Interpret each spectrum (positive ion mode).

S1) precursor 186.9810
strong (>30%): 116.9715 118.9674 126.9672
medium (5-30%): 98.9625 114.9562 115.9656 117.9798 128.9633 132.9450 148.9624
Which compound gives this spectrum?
Likely inorganic or metal-containing ion. (p = 0.80). Observed at 11.4 min.

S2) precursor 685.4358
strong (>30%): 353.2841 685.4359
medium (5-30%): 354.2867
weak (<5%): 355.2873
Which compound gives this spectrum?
[M+Na]+ of C42H63O4P, probably Tris(2,4-di-tert-butylphenyl)phosphate, CC(C)(C)c1ccc(OP(=O)(Oc2ccc(C(C)(C)C)cc2C(C)(C)C)Oc2ccc(C(C)(C)C)cc2C(C)(C)C)c(C(C)(C)C)c1. Another ion of the same compound would help confirm this. (p = 0.77). Observed at 9.7 min.
Fragment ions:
- 353.2841 = C25H37O+
- 685.4359 = precursor

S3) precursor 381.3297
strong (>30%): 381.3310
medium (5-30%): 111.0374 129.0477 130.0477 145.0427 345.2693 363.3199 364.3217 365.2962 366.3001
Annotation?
Mass differences fit H2O to 363.3199. Observed at 8.6 min.

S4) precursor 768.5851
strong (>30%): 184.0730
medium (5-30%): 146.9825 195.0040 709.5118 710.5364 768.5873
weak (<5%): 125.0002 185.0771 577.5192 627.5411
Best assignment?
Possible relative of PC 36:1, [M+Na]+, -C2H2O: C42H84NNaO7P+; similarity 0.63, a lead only. Mass differences fit C3H9N to 709.5118. Observed at 10.9 min.

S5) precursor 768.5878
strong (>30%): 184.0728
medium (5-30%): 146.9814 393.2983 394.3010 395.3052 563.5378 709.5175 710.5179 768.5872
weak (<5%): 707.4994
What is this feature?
Probably PC O-36:4, C44H82NO7P, as [M+H]+. A better scan would help confirm this. (p = 0.80). Observed at 9.8 min.
Fragment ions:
- 184.0728 = C5H15NO4P+
- 393.2983 = C24H41O4+
- 563.5378 = C37H71O3+
- 709.5175 = C41H74O7P+ (loss of C3H9N)
- 768.5872 = precursor

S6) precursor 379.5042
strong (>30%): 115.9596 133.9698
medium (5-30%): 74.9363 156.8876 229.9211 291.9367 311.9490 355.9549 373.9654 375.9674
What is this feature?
Likely inorganic or metal-containing ion. (p = 0.65). Observed at 13.5 min.

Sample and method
Acquired on: maXis
This injection: a blank or control run
Study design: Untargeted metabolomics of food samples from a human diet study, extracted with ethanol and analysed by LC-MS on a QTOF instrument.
Extract: ethanol
Method: C18 RP-UPLC, Bruker maXis Impact QTOF
Material: food
Dataset: ONR - Human Diet - QTOF
Repository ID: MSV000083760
